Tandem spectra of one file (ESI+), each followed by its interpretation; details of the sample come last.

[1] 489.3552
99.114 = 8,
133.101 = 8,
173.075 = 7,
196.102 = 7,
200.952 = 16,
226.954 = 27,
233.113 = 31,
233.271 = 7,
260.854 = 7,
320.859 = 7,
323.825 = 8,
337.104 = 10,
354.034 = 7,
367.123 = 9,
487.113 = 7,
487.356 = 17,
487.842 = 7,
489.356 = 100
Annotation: Ion formula C28H50NaO5+; adduct and structure open. A better scan would help confirm this. Elutes at 8.3 min.

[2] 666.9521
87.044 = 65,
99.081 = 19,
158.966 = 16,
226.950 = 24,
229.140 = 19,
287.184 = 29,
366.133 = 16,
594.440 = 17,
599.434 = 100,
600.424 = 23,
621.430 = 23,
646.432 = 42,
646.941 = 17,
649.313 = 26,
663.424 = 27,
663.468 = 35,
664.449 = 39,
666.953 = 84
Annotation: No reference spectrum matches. Formula: undetermined. Fragments with one fitting formula: 99.081 C6H11O+, 87.044 C4H7O2+. Elutes at 8.3 min.

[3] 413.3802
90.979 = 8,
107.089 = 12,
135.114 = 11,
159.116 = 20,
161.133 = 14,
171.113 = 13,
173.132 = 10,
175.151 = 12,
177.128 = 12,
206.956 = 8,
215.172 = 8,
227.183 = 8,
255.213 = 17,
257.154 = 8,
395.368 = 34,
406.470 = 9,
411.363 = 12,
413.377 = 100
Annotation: Ion formula C29H49O+; adduct and structure open. A better scan would help confirm this. Elutes at 8.4 min.

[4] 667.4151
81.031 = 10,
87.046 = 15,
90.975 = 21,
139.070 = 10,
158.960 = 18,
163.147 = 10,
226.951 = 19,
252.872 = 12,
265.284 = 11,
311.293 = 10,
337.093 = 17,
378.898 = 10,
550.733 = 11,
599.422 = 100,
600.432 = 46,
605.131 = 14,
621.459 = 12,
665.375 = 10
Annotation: Best ion formula, uncertain: C38H60NaO8+. A better scan would help confirm this. Some main peaks are unassigned, so the spectrum may be mixed. Elutes at 8.2 min.

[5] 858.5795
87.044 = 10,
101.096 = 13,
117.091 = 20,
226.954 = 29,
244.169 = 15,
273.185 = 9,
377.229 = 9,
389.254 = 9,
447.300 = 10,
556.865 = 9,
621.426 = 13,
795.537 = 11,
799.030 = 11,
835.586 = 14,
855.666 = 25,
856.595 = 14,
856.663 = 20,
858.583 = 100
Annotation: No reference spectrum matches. Formula: undetermined. Fragments with one fitting formula: 117.091 C6H13O2+, 87.044 C4H7O2+. Elutes at 9.2 min.

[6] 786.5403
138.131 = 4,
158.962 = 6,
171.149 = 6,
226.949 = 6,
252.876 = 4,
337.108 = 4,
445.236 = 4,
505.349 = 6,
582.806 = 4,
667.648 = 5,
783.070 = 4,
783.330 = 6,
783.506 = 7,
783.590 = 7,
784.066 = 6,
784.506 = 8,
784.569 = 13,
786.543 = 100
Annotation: Best ion formula, uncertain: C46H77NO7P+. A better scan would help confirm this. Elutes at 8.5 min.

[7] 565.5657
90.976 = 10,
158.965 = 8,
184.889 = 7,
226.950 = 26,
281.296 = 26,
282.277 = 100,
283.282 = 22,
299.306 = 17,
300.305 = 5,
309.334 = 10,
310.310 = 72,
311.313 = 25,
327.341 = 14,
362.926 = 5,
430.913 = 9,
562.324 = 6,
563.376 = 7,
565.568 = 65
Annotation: Ion formula C36H73N2O2+; adduct and structure open. A better scan would help confirm this. Elutes at 9.0 min.

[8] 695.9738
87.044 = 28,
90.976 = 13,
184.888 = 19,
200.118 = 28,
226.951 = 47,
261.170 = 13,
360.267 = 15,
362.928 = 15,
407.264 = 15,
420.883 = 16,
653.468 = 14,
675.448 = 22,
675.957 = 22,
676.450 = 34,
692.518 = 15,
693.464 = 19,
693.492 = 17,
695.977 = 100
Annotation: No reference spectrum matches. Formula: undetermined. Fragments with one fitting formula: 87.044 C4H7O2+. Elutes at 8.5 min.

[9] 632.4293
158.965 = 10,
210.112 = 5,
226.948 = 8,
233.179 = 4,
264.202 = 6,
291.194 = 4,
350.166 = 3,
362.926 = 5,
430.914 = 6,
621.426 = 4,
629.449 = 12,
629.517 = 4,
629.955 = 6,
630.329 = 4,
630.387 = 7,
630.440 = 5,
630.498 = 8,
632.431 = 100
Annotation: Best ion formula, uncertain: C33H63NO8P+. A better scan would help confirm this. Elutes at 8.4 min.

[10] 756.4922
87.043 = 6 "C4H7O2+",
101.072 = 4,
218.916 = 4,
226.952 = 6,
313.198 = 4,
337.105 = 47 "C20H17O5+",
338.111 = 8,
366.130 = 4,
727.458 = 4 "C39H67O12+ (loss of CH3N)",
733.479 = 4,
734.001 = 5,
734.522 = 6,
753.584 = 4,
754.032 = 8,
754.143 = 4,
754.521 = 13,
754.836 = 5,
756.492 = 100 "precursor"
Annotation: Best ion formula, uncertain: C40H70NO12+. A better scan would help confirm this. Elutes at 8.7 min.

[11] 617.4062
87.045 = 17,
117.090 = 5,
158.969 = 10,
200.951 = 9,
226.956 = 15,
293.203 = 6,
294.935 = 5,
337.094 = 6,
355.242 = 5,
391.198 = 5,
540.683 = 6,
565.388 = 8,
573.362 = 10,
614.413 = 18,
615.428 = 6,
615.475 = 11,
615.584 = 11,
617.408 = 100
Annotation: Best ion formula, uncertain: C36H57O8+. A better scan would help confirm this. Elutes at 8.4 min.

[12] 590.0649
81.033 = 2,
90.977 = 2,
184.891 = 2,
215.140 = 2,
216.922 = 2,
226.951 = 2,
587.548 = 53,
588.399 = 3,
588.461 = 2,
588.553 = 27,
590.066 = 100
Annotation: Likely inorganic or metal-containing ion. A better scan would help confirm this. Elutes at 9.1 min.

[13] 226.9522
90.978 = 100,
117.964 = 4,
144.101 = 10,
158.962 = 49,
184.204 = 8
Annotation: Reads as salt cluster ion (C3HO4F3Na3+). Elutes at 8.6 min.

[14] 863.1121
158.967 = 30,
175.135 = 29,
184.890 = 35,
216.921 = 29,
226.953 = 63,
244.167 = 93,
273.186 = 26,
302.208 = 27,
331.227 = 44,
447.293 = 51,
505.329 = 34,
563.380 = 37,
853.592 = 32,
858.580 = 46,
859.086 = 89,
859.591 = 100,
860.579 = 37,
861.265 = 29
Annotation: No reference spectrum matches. Formula: undetermined. Elutes at 9.1 min.

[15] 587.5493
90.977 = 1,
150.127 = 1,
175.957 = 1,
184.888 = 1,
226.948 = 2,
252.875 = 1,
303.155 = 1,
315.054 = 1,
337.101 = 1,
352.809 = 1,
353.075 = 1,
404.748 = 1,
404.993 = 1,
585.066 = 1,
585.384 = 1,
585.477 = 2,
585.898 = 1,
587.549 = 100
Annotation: Best ion formula, uncertain: C36H72N2NaO2+. Another ion of the same compound would help confirm this. Elutes at 8.9 min.

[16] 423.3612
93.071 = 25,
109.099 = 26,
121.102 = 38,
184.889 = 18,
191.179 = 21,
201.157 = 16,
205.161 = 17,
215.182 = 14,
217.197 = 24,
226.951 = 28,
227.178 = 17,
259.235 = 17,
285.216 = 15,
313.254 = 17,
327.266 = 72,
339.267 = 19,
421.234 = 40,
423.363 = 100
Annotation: Best ion formula, uncertain: C30H47O+. Elutes at 8.3 min.

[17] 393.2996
85.094 = 6,
87.047 = 10,
109.103 = 7,
128.146 = 6,
133.100 = 6,
149.023 = 100 "C8H5O3+",
159.118 = 9,
165.079 = 7,
167.036 = 10,
228.017 = 7,
229.008 = 7,
261.151 = 6,
267.267 = 6 "C18H35O+",
275.042 = 8,
326.938 = 6,
339.150 = 7,
391.168 = 8,
393.297 = 45 "precursor"
Annotation: Best ion formula, uncertain: C24H41O4+. Elutes at 8.3 min.
Possible structures for C24H40O4 [M+H]+ (probability): Hyodeoxycholic acid, CC(CCC(=O)O)C1CCC2C3CC(O)C4CC(O)CCC4(C)C3CCC12C, p=7%; CCC1(OO)C(C)CC2C3CCC4CC(OC(C)=O)CCC4(C)C3CCC21C, p=5%; ChenoDeoxyCholic acid, CC(CCC(=O)O)C1CCC2C3C(O)CC4CC(O)CCC4(C)C3CCC12C, p=4%; other, p=84%

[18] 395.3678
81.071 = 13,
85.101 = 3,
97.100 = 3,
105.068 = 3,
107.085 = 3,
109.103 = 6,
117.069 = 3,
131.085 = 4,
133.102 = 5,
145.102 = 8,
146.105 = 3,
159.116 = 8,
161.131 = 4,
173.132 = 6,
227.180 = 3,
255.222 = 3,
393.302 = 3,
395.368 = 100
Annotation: Best ion formula, uncertain: C29H47+. Elutes at 8.4 min.

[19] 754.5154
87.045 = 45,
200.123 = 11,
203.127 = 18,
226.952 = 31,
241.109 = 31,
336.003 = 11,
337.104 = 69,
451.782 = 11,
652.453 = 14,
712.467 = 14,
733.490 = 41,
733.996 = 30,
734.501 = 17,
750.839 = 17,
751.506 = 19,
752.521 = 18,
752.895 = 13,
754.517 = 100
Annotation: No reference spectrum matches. Formula: undetermined. Mass differences fit C3H6 to 712.467. Fragments with one fitting formula: 87.045 C4H7O2+. Elutes at 8.7 min.

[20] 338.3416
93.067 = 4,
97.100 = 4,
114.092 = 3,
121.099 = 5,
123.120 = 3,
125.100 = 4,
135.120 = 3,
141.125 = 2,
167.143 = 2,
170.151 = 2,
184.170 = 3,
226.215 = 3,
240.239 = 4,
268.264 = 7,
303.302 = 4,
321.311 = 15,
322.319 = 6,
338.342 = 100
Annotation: Ion formula C22H44NO+; adduct and structure open. Elutes at 8.3 min.

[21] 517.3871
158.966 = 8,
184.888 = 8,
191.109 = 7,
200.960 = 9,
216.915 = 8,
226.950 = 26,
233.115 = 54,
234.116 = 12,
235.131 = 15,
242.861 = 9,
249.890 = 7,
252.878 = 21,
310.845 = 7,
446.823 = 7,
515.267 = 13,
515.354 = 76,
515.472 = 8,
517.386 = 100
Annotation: Best ion formula, uncertain: C30H54NaO5+. A better scan would help confirm this. Elutes at 8.8 min.

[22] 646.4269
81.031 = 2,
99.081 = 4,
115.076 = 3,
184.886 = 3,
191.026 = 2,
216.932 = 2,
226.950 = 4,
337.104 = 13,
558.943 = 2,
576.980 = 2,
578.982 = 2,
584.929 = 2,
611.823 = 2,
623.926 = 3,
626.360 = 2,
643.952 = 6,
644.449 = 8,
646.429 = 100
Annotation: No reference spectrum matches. Formula: undetermined. Fragments with one fitting formula: 115.076 C6H11O2+, 99.081 C6H11O+. Elutes at 8.6 min.

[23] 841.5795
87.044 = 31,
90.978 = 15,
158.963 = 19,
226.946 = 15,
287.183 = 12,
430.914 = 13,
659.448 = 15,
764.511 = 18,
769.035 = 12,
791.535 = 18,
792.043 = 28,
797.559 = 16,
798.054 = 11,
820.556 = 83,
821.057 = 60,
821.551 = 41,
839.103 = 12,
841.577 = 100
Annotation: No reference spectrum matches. Formula: undetermined. Fragments with one fitting formula: 87.044 C4H7O2+. Elutes at 9.2 min.

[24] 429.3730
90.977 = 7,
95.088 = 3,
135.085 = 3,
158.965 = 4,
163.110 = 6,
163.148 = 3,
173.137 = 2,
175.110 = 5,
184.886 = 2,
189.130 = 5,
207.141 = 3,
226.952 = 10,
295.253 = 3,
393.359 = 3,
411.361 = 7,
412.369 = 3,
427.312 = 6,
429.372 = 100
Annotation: Best ion formula, uncertain: C29H49O2+. Elutes at 8.5 min.

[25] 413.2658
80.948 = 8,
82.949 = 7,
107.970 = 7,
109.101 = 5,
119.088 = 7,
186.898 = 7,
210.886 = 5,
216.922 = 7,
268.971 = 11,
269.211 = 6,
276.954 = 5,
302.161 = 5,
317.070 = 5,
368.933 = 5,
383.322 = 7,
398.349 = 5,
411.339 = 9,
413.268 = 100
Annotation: Ion formula C24H38NaO4+; adduct and structure open. A better scan would help confirm this. Elutes at 8.3 min.

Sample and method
Organism: Homo sapiens
MS platform: maXis
Material: feces
Dataset: Danone fermentation study
